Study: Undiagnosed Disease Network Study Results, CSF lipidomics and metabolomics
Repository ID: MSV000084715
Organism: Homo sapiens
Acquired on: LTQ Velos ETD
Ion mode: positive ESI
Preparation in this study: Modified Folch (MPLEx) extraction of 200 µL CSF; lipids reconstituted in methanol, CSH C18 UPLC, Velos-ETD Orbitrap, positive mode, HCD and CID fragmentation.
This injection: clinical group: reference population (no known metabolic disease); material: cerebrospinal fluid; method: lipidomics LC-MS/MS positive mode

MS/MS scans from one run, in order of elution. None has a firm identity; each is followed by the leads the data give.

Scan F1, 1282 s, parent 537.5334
537.5353 3 precursor
327.3368 1
310.3101 3
299.3054 50 C18H39N2O+
282.2788 100 C18H36NO+
281.2950 28 C18H37N2+
271.2742 1
254.2477 3
Interpretation: Tentatively N-[2-(hexadecanoylamino)ethyl]hexadecanamide, CCCCCCCCCCCCCCCC(=O)NCCNC(=O)CCCCCCCCCCCCCCC or a related isomer (C34H68N2O2, [M+H]+). Likely class: Fatty Acyls. Confidence 0.57.
Candidates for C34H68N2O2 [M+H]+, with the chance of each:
  N-[2-(hexadecanoylamino)ethyl]hexadecanamide, CCCCCCCCCCCCCCCC(=O)NCCNC(=O)CCCCCCCCCCCCCCC: 57%
  CCCCCCCCCCCCCCCCCC(=O)NCCNC(=O)CCCCCCCCCCCCC (in silico): 4%
  other: 39%

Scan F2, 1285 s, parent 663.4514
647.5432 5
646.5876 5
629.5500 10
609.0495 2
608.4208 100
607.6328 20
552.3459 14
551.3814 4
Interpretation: Composition C42H64O4P+; not identified further. A better scan would help confirm this.

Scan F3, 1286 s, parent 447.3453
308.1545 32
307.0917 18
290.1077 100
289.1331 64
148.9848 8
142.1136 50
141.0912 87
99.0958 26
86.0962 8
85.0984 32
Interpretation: Ion formula probably C28H47O4+. A better scan would help confirm this. Much of the strong signal is not assigned to this ion.

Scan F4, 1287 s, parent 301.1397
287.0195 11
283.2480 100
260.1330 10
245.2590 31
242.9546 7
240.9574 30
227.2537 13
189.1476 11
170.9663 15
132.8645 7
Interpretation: Ion formula probably C16H22NaO4+. A better scan would help confirm this.

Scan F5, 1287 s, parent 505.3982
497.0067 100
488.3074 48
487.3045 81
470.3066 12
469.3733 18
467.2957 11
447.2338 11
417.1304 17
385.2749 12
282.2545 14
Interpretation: Ion formula probably C30H53N2O4+. A better scan would help confirm this.

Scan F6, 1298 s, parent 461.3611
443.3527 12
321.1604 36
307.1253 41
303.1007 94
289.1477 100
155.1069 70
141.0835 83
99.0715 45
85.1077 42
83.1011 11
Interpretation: Ion formula probably C29H49O4+. A better scan would help confirm this. Much of the strong signal is not assigned to this ion.

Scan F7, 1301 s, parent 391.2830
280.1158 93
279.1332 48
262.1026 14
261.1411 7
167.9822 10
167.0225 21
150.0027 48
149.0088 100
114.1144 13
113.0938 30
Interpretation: Composition C24H39O4+; not identified further. A better scan would help confirm this. Much of the strong signal is not assigned to this ion.

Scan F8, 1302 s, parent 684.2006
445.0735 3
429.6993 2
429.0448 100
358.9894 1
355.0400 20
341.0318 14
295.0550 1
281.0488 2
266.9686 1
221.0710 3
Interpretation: Reads as siloxane background ion. A better scan would help confirm this. Confidence 0.93.

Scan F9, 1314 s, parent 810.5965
810.5968 11 precursor
751.5236 27 C41H77NaO8P+
628.5367 6
627.5312 84
606.5534 4
605.5502 52
467.2531 6 C23H41NaO6P+
265.2524 2
184.0733 4
146.9816 100 C2H5NaO4P+
Interpretation: Composition C44H86NNaO8P+; not identified further. A better scan would help confirm this. Confidence 0.92.

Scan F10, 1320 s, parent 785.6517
767.6372 18 C45H88N2O5P+
726.4869 7
725.5446 3
184.0076 100
Interpretation: Ion formula probably C45H90N2O6P+. Confidence 0.66.

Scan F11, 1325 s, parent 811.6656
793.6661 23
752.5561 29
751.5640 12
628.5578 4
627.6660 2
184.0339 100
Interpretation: Ion formula probably C47H92N2O6P+. A better scan would help confirm this. Much of the strong signal is not assigned to this ion.

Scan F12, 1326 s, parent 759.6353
741.6232 17 C43H86N2O5P+
184.0456 100
Interpretation: Probably PE-Cer 41:1;O2, C43H87N2O6P, as [M+H]+. A better scan would help confirm this. Confidence 0.74.

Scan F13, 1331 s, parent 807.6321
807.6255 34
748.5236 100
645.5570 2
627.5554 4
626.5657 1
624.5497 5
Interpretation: Composition C45H89N2NaO6P+; not identified further. A better scan would help confirm this. Much of the strong signal is not assigned to this ion.

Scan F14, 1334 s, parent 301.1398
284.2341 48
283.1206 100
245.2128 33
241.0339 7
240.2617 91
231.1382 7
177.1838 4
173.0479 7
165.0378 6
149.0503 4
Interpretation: Composition C16H22NaO4+; not identified further. Another ion of the same compound would help confirm this.

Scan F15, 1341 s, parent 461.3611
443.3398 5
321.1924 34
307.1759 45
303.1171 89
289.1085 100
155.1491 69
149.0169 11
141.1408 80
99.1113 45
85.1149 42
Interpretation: Ion formula probably C29H49O4+. A better scan would help confirm this. Much of the strong signal is not assigned to this ion.

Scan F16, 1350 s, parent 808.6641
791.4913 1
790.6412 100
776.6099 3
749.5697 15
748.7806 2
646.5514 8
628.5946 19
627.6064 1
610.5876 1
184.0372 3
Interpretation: Composition C48H90NO8+; not identified further. Much of the strong signal is not assigned to this ion.

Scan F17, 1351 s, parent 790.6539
628.6193 36 C39H82NO4+
612.5738 11 C41H74NO2+
610.5909 100 C42H76NO+
598.6243 3
366.3362 1
264.2275 8
262.8351 1
262.2271 35
Interpretation: Probably HexCer 42:3;O2, C48H89NO8, as [M+H-H2O]+. Confidence 0.86.

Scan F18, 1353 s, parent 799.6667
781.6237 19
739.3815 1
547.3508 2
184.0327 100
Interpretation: C46H92N2O6P+; most likely C46H91N2O6P as [M+H]+. No structure assigned. A better scan would help confirm this. Confidence 0.73.

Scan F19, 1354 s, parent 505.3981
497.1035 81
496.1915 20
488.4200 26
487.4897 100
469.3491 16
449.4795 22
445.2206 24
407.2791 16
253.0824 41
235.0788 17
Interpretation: Ion formula probably C30H53N2O4+. A better scan would help confirm this. Much of the strong signal is not assigned to this ion.

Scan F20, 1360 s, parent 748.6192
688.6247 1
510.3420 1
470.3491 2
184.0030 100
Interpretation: Ion formula probably C42H87NO7P+. A better scan would help confirm this.

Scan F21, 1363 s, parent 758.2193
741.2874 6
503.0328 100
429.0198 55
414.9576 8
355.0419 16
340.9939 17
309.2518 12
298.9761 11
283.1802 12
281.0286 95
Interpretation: Reads as siloxane background ion. A better scan would help confirm this. Confidence 0.93.

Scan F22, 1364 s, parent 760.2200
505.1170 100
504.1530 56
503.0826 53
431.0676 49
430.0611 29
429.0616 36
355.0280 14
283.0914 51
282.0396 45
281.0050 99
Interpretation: Reads as siloxane background ion. A better scan would help confirm this. Confidence 0.93.

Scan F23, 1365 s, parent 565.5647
565.5665 5 precursor
547.5560 1
327.3366 45 C20H43N2O+
310.3100 100 C20H40NO+
309.3263 28 C20H41N2+
299.3056 47 C18H39N2O+
282.2790 99 C18H36NO+
281.2950 27 C18H37N2+
Interpretation: [M+H]+ of C36H72N2O2; probably N-[2-(hexadecanoylamino)ethyl]octadecanamide, CCCCCCCCCCCCCCCCCC(=O)NCCNC(=O)CCCCCCCCCCCCCCC or a near isomer. Confidence 0.73.
Candidates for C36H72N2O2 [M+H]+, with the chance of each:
  N-[2-(hexadecanoylamino)ethyl]octadecanamide, CCCCCCCCCCCCCCCCCC(=O)NCCNC(=O)CCCCCCCCCCCCCCC: 73%
  other: 27%

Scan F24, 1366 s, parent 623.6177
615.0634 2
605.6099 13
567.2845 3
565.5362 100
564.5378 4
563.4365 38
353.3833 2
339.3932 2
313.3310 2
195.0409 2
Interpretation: Reads as inorganic or metal-containing ion. A better scan would help confirm this. Confidence 0.78.

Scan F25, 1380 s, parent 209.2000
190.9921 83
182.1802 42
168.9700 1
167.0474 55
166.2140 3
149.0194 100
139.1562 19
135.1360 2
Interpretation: Ion formula probably C13H25N2+. A better scan would help confirm this. Much of the strong signal is not assigned to this ion.

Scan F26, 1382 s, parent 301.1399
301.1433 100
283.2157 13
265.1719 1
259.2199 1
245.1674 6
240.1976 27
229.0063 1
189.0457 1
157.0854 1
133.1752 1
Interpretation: Ion formula probably C16H22NaO4+. Another ion of the same compound would help confirm this.

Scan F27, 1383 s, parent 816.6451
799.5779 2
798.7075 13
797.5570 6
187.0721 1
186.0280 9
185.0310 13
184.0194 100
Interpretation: Ion formula probably C46H91NO8P+. A better scan would help confirm this. Much of the strong signal is not assigned to this ion.

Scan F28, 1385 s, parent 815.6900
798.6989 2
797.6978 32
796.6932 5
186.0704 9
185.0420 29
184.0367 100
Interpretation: A weak lead: SM 42:2;O2, C47H93N2O6P, [M+H]+. The selected precursor is its M+2 isotope peak. Confidence 0.64.

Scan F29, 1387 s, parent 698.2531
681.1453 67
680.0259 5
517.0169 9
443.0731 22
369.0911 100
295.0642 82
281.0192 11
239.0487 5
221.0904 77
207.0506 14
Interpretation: Reads as siloxane background ion. A better scan would help confirm this. Confidence 0.93.

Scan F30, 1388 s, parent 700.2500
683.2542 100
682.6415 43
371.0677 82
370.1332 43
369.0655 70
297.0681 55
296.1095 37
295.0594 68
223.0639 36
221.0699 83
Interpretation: Reads as siloxane background ion. A better scan would help confirm this. Confidence 0.93.
